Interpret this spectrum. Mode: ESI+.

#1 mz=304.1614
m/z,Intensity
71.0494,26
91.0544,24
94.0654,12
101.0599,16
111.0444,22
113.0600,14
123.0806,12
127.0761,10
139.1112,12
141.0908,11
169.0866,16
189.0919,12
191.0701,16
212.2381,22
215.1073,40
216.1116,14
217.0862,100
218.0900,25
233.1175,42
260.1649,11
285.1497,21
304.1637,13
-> Fragments with one fitting formula: 101.0599 C5H9O2+, 94.0654 C6H8N+, 91.0544 C7H7+, 71.0494 C4H7O+. Possible markers: 91.0544 (benzyl or tropylium). Formula: undetermined. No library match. Retention 5.5 min.

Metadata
Organism: Homo sapiens
MS platform: Q Exactive
Preparation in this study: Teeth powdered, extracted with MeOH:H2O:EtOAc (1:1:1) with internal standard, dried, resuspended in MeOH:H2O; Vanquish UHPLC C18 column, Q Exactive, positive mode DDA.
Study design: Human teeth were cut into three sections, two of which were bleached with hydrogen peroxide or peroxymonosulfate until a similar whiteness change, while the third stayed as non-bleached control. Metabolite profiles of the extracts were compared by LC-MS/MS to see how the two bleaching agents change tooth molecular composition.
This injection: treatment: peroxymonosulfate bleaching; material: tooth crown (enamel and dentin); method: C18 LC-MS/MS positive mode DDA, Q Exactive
Project: phase 3 300 human teeth samples
Tags: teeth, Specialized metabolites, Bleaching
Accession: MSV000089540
